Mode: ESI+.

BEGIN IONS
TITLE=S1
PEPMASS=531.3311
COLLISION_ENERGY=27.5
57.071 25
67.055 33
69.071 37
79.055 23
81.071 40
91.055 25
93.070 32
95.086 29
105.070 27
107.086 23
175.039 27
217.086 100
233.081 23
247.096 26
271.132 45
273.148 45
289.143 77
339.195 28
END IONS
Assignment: Best ion formula, uncertain: C31H47O7+.
Peak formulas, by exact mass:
339.195 = C22H27O3+
289.143 = C17H21O4+
273.148 = C17H21O3+
271.132 = C17H19O3+
247.096 = C14H15O4+
233.081 = C13H13O4+
217.086 = C13H13O3+
175.039 = C10H7O3+
107.086 = C8H11+
105.070 = C8H9+
95.086 = C7H11+
93.070 = C7H9+
91.055 = C7H7+
81.071 = C6H9+
79.055 = C6H7+
69.071 = C5H9+
67.055 = C5H7+
57.071 = C4H9+

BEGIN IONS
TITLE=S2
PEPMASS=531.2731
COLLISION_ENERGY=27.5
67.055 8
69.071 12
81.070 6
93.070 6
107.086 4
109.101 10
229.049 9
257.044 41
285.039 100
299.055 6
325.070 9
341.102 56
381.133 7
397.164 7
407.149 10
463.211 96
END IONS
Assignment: Best ion formula, uncertain: C33H39O6+. Class: Benzopyrans.
Peak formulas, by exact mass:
463.211 = C28H31O6+ loss of C5H8
407.149 = C24H23O6+
397.164 = C23H25O6+
381.133 = C22H21O6+
341.102 = C19H17O6+
325.070 = C18H13O6+
299.055 = C16H11O6+
285.039 = C15H9O6+
257.044 = C14H9O5+
229.049 = C13H9O4+
109.101 = C8H13+
107.086 = C8H11+
93.070 = C7H9+
81.070 = C6H9+
69.071 = C5H9+
67.055 = C5H7+

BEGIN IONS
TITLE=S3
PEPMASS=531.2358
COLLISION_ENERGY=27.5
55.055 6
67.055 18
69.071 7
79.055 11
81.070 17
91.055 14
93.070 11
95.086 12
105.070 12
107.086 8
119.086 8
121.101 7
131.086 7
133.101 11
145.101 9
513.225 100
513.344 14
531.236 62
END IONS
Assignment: Small ions: 145.101 C11H13+, 133.101 C10H13+, 131.086 C10H11+, 121.101 C9H13+, 119.086 C9H11+, 107.086 C8H11+, 105.070 C8H9+, 95.086 C7H11+, 93.070 C7H9+, 91.055 C7H7+, 81.070 C6H9+, 79.055 C6H7+, 67.055 C5H7+. Ranked ion formulas (unconfirmed): C25H40O10P+, score 0.29; C30H36NaO7+, score 0.16.

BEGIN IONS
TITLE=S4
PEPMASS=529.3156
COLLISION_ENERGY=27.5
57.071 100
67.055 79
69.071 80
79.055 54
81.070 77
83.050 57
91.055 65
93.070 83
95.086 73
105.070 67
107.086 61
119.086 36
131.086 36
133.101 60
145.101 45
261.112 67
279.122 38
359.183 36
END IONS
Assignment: Small ions: 145.101 C11H13+, 133.101 C10H13+, 131.086 C10H11+, 119.086 C9H11+, 107.086 C8H11+, 105.070 C8H9+, 95.086 C7H11+, 93.070 C7H9+, 91.055 C7H7+, 83.050 C5H7O+, 81.070 C6H9+, 79.055 C6H7+, 69.071 C5H9+, 67.055 C5H7+.

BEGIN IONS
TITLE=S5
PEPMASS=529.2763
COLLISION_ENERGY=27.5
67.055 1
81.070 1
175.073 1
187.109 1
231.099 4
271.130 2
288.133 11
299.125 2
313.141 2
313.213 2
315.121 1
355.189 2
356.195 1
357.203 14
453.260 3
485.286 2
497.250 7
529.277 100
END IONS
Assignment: Best ion formula, uncertain: C28H42NaO8+.
Peak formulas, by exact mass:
529.277 = precursor
497.250 = C27H38NaO7+ loss of CH4O
485.286 = C27H42NaO6+ loss of CO2
453.260 = C26H38NaO5+ loss of C2H4O3
357.203 = C20H30NaO4+
355.189 = C20H28NaO4+
315.121 = C16H20NaO5+
313.213 = C19H30NaO2+
313.141 = C17H22NaO4+
299.125 = C16H20NaO4+
288.133 = C15H21NaO4+•
271.130 = C15H20NaO3+
231.099 = C12H16NaO3+
187.109 = C11H16NaO+
175.073 = C9H12NaO2+
81.070 = C6H9+
67.055 = C5H7+

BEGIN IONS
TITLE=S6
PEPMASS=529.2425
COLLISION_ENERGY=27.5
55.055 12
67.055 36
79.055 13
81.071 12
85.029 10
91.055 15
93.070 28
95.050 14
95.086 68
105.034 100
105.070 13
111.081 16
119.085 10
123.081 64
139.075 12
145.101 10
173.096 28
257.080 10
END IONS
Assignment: Best ion formula, uncertain: C29H37O9+.
Peak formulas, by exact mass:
257.080 = C15H13O4+
173.096 = C12H13O+
145.101 = C11H13+
139.075 = C8H11O2+
123.081 = C8H11O+
119.085 = C9H11+
111.081 = C7H11O+
105.070 = C8H9+
105.034 = C7H5O+
95.086 = C7H11+
95.050 = C6H7O+
93.070 = C7H9+
91.055 = C7H7+
85.029 = C4H5O2+
81.071 = C6H9+
79.055 = C6H7+
67.055 = C5H7+
55.055 = C4H7+

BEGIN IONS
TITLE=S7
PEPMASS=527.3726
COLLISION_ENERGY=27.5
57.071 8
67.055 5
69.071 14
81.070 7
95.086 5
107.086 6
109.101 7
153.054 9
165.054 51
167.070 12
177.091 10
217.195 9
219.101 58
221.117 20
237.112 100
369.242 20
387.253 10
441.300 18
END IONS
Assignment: Best ion formula, uncertain: C33H51O5+.
Peak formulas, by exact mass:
441.300 = C28H41O4+ loss of C5H10O
387.253 = C24H35O4+
369.242 = C24H33O3+
237.112 = C13H17O4+
221.117 = C13H17O3+
219.101 = C13H15O3+
217.195 = C16H25+
177.091 = C11H13O2+
167.070 = C9H11O3+
165.054 = C9H9O3+
153.054 = C8H9O3+
109.101 = C8H13+
107.086 = C8H11+
95.086 = C7H11+
81.070 = C6H9+
69.071 = C5H9+
67.055 = C5H7+
57.071 = C4H9+

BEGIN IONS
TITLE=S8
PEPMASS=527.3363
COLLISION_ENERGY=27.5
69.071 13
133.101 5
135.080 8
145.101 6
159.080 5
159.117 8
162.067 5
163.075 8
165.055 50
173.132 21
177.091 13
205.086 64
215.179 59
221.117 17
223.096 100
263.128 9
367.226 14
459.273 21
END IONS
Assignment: Best ion formula, uncertain: C32H47O6+.
Peak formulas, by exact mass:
459.273 = C27H39O6+ loss of C5H8
367.226 = C24H31O3+
263.128 = C15H19O4+
223.096 = C12H15O4+
221.117 = C13H17O3+
215.179 = C16H23+
205.086 = C12H13O3+
177.091 = C11H13O2+
173.132 = C13H17+
165.055 = C9H9O3+
163.075 = C10H11O2+
159.117 = C12H15+
159.080 = C11H11O+
145.101 = C11H13+
135.080 = C9H11O+
133.101 = C10H13+
69.071 = C5H9+
Candidates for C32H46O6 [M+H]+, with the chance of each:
leptomycin A, CC(C=CC1OC(=O)C=CC1C)=CC(C)CC=CC(C)=CC(C)C(=O)C(C)C(O)C(C)CC(C)=CC(=O)O: 0.20
none of these: 0.80

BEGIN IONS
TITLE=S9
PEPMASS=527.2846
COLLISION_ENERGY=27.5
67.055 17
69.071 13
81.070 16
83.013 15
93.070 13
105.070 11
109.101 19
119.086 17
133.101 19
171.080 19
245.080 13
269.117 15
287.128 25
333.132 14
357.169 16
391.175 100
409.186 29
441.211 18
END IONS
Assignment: Small ions: 133.101 C10H13+, 119.086 C9H11+, 109.101 C8H13+, 105.070 C8H9+, 93.070 C7H9+, 83.013 C4H3O2+, 81.070 C6H9+, 67.055 C5H7+.

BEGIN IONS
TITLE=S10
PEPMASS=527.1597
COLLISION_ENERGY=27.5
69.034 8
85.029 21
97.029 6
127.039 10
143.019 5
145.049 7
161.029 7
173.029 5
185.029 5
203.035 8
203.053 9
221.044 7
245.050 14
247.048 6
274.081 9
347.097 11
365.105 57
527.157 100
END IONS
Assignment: Best ion formula, uncertain: C18H32NaO16+.
Peak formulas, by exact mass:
527.157 = precursor
365.105 = C12H22NaO11+
347.097 = C12H20NaO10+
245.050 = C6H13O10+
221.044 = C11H9O5+
203.053 = C6H12NaO6+
185.029 = C4H9O8+
173.029 = C3H9O8+
145.049 = C6H9O4+
143.019 = C2H7O7+
127.039 = C6H7O3+
97.029 = C5H5O2+
85.029 = C4H5O2+
69.034 = C4H5O+

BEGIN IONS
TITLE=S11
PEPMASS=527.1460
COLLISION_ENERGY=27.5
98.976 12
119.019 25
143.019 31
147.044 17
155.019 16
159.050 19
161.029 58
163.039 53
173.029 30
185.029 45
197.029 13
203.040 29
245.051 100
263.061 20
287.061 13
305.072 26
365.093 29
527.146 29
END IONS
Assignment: Mass differences fit C6H10O5 to 365.093, C12H20O10 to 203.040. Ranked ion formulas (unconfirmed): C24H28N2NaO8S+, score 0.11.

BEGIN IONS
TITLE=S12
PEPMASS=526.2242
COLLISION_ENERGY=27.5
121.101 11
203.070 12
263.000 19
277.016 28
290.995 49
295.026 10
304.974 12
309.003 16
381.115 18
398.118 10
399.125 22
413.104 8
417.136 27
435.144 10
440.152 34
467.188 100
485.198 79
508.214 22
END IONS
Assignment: Mass differences fit H2O to 508.214. Small ions: 121.101 C9H13+.

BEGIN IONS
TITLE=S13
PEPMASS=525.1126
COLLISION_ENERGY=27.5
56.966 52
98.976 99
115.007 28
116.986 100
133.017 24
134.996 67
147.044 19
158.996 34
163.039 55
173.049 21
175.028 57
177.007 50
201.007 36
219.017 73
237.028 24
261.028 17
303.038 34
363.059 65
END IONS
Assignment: Mass differences fit C6H10O5 to 363.059, C12H20O10 to 201.007.

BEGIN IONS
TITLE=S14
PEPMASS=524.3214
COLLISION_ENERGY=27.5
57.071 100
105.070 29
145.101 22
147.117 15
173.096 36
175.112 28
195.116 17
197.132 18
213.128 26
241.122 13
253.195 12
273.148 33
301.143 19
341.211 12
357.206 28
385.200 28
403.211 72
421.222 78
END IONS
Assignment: Likely formula C28H42O8 ([M+NH4]+, ion C28H46NO8+).
Peak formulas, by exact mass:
421.222 = C23H33O7+
273.148 = C17H21O3+
253.195 = C19H25+
241.122 = C16H17O2+
213.128 = C15H17O+
197.132 = C15H17+
195.116 = C15H15+
175.112 = C12H15O+
173.096 = C12H13O+
147.117 = C11H15+
145.101 = C11H13+
105.070 = C8H9+
57.071 = C4H9+

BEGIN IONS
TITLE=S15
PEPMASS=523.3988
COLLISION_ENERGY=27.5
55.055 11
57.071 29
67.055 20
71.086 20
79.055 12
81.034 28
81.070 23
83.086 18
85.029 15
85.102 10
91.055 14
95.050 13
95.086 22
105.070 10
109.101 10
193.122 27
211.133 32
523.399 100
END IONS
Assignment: Best ion formula, uncertain: C31H55O6+.
Peak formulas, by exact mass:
523.399 = precursor
211.133 = C12H19O3+
193.122 = C12H17O2+
109.101 = C8H13+
105.070 = C8H9+
95.086 = C7H11+
95.050 = C6H7O+
91.055 = C7H7+
85.102 = C6H13+
85.029 = C4H5O2+
83.086 = C6H11+
81.070 = C6H9+
81.034 = C5H5O+
79.055 = C6H7+
71.086 = C5H11+
67.055 = C5H7+
57.071 = C4H9+
55.055 = C4H7+

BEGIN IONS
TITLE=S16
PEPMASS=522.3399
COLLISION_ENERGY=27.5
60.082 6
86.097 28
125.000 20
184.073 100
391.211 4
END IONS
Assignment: Small ions: 86.097 C5H12N+. Ranked ion formulas (unconfirmed): C27H49NNaO7+, score 0.36.

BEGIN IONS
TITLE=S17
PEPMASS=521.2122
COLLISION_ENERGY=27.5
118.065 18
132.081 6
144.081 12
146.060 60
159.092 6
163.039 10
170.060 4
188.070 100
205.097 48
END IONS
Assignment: Small ions: 159.092 C10H11N2+, 144.081 C10H10N+, 132.081 C9H10N+, 118.065 C8H8N+. Ranked ion formulas (unconfirmed): C25H33N2O10+, score 0.35.

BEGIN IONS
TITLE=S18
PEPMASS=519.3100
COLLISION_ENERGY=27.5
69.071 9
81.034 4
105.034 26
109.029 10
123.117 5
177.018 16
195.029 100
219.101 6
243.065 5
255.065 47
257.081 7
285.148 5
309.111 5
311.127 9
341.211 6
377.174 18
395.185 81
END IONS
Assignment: Likely formula C33H42O5 ([M+H]+, ion C33H43O5+).
Peak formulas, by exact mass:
395.185 = C24H27O5+
377.174 = C24H25O4+
341.211 = C22H29O3+
311.127 = C19H19O4+
285.148 = C18H21O3+
257.081 = C15H13O4+
255.065 = C15H11O4+
243.065 = C14H11O4+
219.101 = C13H15O3+
195.029 = C9H7O5+
177.018 = C9H5O4+
123.117 = C9H15+
109.029 = C6H5O2+
105.034 = C7H5O+
81.034 = C5H5O+
69.071 = C5H9+

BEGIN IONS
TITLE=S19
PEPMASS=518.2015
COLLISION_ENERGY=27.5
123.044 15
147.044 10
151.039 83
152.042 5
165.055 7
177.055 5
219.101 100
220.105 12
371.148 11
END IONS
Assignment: Best ion formula, uncertain: C26H32NO10+.
Peak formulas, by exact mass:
371.148 = C21H23O6+
219.101 = C13H15O3+
177.055 = C10H9O3+
165.055 = C9H9O3+
151.039 = C8H7O3+
147.044 = C9H7O2+
123.044 = C7H7O2+

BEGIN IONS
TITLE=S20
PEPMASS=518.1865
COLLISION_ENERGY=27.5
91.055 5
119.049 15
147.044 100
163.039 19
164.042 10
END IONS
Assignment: Likely formula C22H28O13 ([M+NH4]+, ion C22H32NO13+).
Peak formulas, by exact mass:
163.039 = C9H7O3+
147.044 = C9H7O2+
119.049 = C8H7O+
91.055 = C7H7+

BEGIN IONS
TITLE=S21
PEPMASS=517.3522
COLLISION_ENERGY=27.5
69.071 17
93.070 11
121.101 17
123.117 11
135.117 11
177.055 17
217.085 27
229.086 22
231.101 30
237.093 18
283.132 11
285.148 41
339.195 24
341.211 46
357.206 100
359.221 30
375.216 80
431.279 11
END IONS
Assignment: Likely formula C31H48O6 ([M+H]+, ion C31H49O6+).
Peak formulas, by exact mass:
431.279 = C26H39O5+ loss of C5H10O
375.216 = C22H31O5+
359.221 = C22H31O4+
357.206 = C22H29O4+
341.211 = C22H29O3+
285.148 = C18H21O3+
283.132 = C18H19O3+
231.101 = C14H15O3+
229.086 = C14H13O3+
217.085 = C13H13O3+
177.055 = C10H9O3+
135.117 = C10H15+
123.117 = C9H15+
121.101 = C9H13+
93.070 = C7H9+
69.071 = C5H9+

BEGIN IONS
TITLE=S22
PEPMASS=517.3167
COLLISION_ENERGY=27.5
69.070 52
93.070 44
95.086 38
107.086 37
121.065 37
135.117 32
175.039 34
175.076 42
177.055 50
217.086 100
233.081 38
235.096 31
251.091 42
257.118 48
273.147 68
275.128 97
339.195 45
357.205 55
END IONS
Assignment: Small ions: 135.117 C10H15+, 121.065 C8H9O+, 107.086 C8H11+, 95.086 C7H11+, 93.070 C7H9+, 69.070 C5H9+.

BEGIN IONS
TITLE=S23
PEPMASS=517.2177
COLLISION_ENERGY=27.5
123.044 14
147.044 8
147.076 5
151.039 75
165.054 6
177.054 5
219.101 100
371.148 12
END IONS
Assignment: Small ions: 147.076 C5H11N2O3+, 123.044 C7H7O2+. Ranked ion formulas (unconfirmed): C26H33N2O9+, score 0.39.

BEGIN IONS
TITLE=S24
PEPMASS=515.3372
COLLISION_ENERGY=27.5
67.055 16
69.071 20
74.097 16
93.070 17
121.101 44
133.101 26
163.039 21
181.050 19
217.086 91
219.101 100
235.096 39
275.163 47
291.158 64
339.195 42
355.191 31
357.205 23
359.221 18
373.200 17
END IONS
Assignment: Best ion formula, uncertain: C31H47O6+.
Peak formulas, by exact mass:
373.200 = C22H29O5+
359.221 = C22H31O4+
355.191 = C22H27O4+
339.195 = C22H27O3+
235.096 = C13H15O4+
219.101 = C13H15O3+
217.086 = C13H13O3+
181.050 = C9H9O4+
163.039 = C9H7O3+
133.101 = C10H13+
121.101 = C9H13+
93.070 = C7H9+
69.071 = C5H9+
67.055 = C5H7+
Candidates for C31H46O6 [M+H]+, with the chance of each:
Simplifusidic acid I, CC(=O)OC1CC2(C)C(CC(=O)C3C4(C)CCC(O)C(C)C4CCC32C)C1=C(CCC=C(C)C)C(=O)O: 0.06
5alpha,8alpha-Peroxydehydrotumulosic acid, C=C(CCC(C(=O)O)C1C(O)CC2(C)C34C=CC5(OO3)C(C)(CCC(O)C5(C)C)C4=CCC12C)C(C)C: 0.05
none of these: 0.89

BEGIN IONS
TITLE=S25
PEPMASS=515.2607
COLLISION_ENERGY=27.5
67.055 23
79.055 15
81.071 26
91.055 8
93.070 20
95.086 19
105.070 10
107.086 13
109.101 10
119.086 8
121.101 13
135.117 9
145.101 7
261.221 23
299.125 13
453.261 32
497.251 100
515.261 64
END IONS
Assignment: Best ion formula, uncertain: C27H40NaO8+.
Peak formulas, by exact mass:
515.261 = precursor
497.251 = C27H38NaO7+ loss of H2O
453.261 = C26H38NaO5+ loss of CH2O3
299.125 = C16H20NaO4+
261.221 = C18H29O+
145.101 = C11H13+
135.117 = C10H15+
121.101 = C9H13+
119.086 = C9H11+
109.101 = C8H13+
107.086 = C8H11+
105.070 = C8H9+
95.086 = C7H11+
93.070 = C7H9+
91.055 = C7H7+
81.071 = C6H9+
79.055 = C6H7+
67.055 = C5H7+

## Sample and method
Study organism: Hypericum longistylum
Acquired on: Q Exactive
Title: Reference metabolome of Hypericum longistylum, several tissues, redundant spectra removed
